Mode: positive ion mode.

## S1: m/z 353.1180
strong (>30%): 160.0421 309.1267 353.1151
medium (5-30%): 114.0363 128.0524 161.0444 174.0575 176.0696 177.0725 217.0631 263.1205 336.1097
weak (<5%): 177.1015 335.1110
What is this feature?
[M+H]+ of C16H20N2O5S; best candidate, uncertain: Benzylpenicilloic acid, CC1(C)SC(C(NC(=O)Cc2ccccc2)C(=O)O)NC1C(=O)O. Class: Carboxylic acids and derivatives. Retention 21 s.
Peaks: 114.0363: C5H8NS+; 128.0524: C6H10NS+; 160.0421: C6H10NO2S+; 174.0575: C7H12NO2S+; 176.0696: C10H10NO2+; 177.0725: C11H13S+; 177.1015: C10H13N2O+; 217.0631: C8H13N2O3S+; 263.1205: C14H19N2OS+ (loss of C2H2O4); 309.1267: C15H21N2O3S+ (loss of CO2); 353.1151: C16H21N2O5S+ precursor
Structure candidates for C16H20N2O5S [M+H]+, most likely first: Benzylpenicilloic acid, CC1(C)SC(C(NC(=O)Cc2ccccc2)C(=O)O)NC1C(=O)O 0.68; CC1(C)C(C(=O)O)N2C(=O)C(NC(=O)Cc3ccccc3)C2[SH]1O 0.07; none of these 0.25

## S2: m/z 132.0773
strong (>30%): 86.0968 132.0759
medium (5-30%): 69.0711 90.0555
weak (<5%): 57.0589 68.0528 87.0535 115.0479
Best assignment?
The ion is C4H10N3O2+. Retention 22 s.

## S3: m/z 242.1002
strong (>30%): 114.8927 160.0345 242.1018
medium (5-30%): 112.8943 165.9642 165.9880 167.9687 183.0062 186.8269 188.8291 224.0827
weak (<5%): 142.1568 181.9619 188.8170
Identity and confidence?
The ion is C9H17NNaO5+. This ion alone may not settle the call. Retention 23 s.

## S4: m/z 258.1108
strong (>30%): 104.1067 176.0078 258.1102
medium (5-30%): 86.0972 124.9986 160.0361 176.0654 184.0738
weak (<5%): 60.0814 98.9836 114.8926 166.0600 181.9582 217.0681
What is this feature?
The ion is C8H21NO6P+. Retention 23 s.

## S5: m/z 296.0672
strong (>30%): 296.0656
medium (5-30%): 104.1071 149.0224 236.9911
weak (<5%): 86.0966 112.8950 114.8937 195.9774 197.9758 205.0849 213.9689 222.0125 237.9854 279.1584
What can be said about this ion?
[M+K]+ of C8H20NO6P; best candidate, uncertain: Glycero-3-phosphocholine, C[N+](C)(C)CCOP(=O)([O-])OCC(O)CO. Retention 24 s.
Peaks: 86.0966: C5H12N+; 104.1071: C5H14NO+; 195.9774: C2H8KNO5P+; 236.9911: C5H11KO6P+ (loss of C3H9N); 296.0656: C8H20KNO6P+ precursor

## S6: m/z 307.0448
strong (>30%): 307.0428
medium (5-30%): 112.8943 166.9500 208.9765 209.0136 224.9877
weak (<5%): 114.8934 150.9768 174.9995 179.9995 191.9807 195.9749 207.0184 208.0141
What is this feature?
Likely inorganic or metal-containing ion. Retention 24 s.

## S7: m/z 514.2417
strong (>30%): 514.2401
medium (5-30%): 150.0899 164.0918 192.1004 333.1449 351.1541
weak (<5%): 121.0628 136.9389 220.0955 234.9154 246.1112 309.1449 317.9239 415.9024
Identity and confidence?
[M+H]+ of C24H31N7O6, probably N-Acetylpuromycin, COc1ccc(CC(NC(C)=O)C(=O)NC2C(CO)OC(n3cnc4c(N(C)C)ncnc43)C2O)cc1. Class: Purine nucleosides. Retention 24 s.
Peaks: 150.0899: C7H10N4+•; 164.0918: C6H14NO4+; 192.1004: C9H12N4O+•; 351.1541: C17H23N2O6+; 514.2401: C24H32N7O6+ precursor
Structure candidates for C24H31N7O6 [M+H]+, most likely first: N-Acetylpuromycin, COc1ccc(CC(NC(C)=O)C(=O)NC2C(CO)OC(n3cnc4c(N(C)C)ncnc43)C2O)cc1 0.76; none of these 0.24

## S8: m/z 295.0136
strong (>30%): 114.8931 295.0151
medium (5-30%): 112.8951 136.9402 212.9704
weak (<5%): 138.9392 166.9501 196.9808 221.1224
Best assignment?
Likely inorganic or metal-containing ion. Retention 25 s.

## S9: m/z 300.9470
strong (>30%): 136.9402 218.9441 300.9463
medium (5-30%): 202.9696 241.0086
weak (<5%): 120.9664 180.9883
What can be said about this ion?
Likely inorganic or metal-containing ion. Retention 25 s.

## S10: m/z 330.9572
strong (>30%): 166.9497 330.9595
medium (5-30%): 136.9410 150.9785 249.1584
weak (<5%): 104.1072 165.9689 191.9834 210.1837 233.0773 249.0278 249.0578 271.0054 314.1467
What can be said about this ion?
Likely inorganic or metal-containing ion. Retention 26 s.

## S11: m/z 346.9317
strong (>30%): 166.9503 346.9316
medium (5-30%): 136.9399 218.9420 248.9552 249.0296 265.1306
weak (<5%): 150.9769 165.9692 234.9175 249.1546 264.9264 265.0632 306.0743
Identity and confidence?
Likely inorganic or metal-containing ion. Retention 26 s.

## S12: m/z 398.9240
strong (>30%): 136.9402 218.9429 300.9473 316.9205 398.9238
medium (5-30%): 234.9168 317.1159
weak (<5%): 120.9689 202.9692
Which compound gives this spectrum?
Likely inorganic or metal-containing ion. Retention 26 s.

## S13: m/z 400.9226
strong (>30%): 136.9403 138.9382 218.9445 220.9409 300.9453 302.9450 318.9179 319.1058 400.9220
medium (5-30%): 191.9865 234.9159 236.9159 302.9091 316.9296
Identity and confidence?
Likely inorganic or metal-containing ion. Retention 26 s.

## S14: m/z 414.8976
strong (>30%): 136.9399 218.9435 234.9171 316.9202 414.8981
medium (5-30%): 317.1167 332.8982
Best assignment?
Likely inorganic or metal-containing ion. Retention 26 s.

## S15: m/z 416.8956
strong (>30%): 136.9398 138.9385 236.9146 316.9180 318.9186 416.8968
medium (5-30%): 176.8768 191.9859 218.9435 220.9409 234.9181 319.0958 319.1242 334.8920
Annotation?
Likely inorganic or metal-containing ion. Retention 26 s.

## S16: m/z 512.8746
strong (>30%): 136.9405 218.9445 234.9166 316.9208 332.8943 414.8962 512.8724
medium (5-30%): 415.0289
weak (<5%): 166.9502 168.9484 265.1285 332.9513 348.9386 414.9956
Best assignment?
Likely inorganic or metal-containing ion. Retention 27 s.

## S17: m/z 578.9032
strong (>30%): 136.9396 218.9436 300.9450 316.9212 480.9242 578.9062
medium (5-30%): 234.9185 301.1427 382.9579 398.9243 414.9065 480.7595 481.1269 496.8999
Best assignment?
Likely inorganic or metal-containing ion. Retention 27 s.

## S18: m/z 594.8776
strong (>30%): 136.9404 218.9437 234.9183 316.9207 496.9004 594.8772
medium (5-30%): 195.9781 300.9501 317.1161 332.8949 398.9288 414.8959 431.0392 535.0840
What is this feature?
Likely inorganic or metal-containing ion. Retention 27 s.

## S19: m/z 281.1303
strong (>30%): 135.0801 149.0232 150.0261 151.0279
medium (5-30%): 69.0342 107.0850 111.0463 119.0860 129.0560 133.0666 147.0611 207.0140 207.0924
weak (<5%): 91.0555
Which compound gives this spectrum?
Small ions: 119.0860 C9H11+, 107.0850 C8H11+, 69.0342 C4H5O+. Retention 28 s.

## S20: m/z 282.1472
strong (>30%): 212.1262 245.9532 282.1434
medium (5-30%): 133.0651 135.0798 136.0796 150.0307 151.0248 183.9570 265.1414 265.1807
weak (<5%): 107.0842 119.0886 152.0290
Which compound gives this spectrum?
Unassigned. Retention 28 s.

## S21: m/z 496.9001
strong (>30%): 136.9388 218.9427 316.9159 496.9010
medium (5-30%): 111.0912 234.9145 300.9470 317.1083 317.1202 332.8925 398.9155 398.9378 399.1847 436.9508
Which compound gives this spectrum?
Likely inorganic or metal-containing ion. Retention 29 s.

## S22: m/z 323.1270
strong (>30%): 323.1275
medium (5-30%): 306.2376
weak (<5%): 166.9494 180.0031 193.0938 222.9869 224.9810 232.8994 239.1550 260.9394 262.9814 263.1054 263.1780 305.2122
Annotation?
Losses from the precursor: C2H4O2 to 263.1054. Retention 31 s.

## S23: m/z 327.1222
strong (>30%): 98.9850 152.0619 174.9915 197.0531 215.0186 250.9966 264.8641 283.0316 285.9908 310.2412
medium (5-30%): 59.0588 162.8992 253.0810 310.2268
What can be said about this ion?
No confident match or formula. Retention 31 s.

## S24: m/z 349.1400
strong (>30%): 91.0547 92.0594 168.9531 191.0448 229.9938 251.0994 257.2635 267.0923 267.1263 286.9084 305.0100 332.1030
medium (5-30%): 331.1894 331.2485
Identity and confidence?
Small ions: 91.0547 C7H7+. Possible markers: 91.0547 (benzyl or tropylium). Retention 31 s.

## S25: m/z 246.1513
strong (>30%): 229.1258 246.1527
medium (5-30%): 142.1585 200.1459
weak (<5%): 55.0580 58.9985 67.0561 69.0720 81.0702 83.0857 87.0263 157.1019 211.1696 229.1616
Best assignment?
[M+H]+ of C12H23NO2S; best candidate, uncertain: 2-octyl-1,3-thiazolidine-4-carboxylic acid, CCCCCCCCC1NC(C(=O)O)CS1. Class: Carboxylic acids and derivatives. Retention 33 s.
Peaks: 81.0702: C6H9+; 83.0857: C6H11+; 87.0263: C4H7S+; 142.1585: C9H20N+; 200.1459: C11H22NS+ (loss of CH2O2); 229.1258: C12H21O2S+ (loss of NH3); 246.1527: C12H24NO2S+ precursor
Structure candidates for C12H23NO2S [M+H]+, most likely first: 2-octyl-1,3-thiazolidine-4-carboxylic acid, CCCCCCCCC1NC(C(=O)O)CS1 0.69; none of these 0.31

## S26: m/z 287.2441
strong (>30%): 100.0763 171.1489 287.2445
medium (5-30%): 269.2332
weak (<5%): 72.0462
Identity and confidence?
[M+H]+ of C14H30N4O2; best candidate, uncertain: N1,N12-Diacetylspermine, CC(=O)NCCCNCCCCNCCCNC(C)=O. Class: Carboximidic acids and derivatives. Retention 33 s.
Peaks: 100.0763: C5H10NO+; 171.1489: C9H19N2O+; 269.2332: C14H29N4O+ (loss of H2O); 287.2445: C14H31N4O2+ precursor
Structure candidates for C14H30N4O2 [M+H]+, most likely first: N1,N12-Diacetylspermine, CC(=O)NCCCNCCCCNCCCNC(C)=O 0.68; none of these 0.32

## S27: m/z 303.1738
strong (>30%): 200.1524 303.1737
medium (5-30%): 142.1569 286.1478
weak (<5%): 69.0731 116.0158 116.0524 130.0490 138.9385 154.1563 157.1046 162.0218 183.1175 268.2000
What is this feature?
Losses from the precursor: NH3 to 286.1478. Candidate ion formulas, none certain: C14H27N2O3S+ (54% of fragment height). Top candidate: [M+H]+ of C14H26N2O3S. If C14H27N2O3S+: main product ions: 286.1478 C14H24NO3S+, 162.0218 C5H8NO3S+, 130.0490 C5H8NO3+, 116.0524 C5H10NS+, 116.0158 C4H6NOS+. Retention 33 s.

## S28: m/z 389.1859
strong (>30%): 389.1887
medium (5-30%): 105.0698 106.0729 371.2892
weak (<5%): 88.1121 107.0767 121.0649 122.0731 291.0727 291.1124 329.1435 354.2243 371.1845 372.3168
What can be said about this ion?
Small ions: 121.0649 C8H9O+, 105.0698 C8H9+, 88.1121 C5H14N+. Retention 33 s.

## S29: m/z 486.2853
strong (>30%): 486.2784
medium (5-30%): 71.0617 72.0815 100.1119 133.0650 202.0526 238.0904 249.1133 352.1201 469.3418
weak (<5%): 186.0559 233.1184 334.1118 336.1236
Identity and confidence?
Small ions: 100.1119 C6H14N+, 72.0815 C4H10N+. Retention 34 s.

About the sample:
Method: positive mode QTOF lipidomics
Run type: pooled QC
Study: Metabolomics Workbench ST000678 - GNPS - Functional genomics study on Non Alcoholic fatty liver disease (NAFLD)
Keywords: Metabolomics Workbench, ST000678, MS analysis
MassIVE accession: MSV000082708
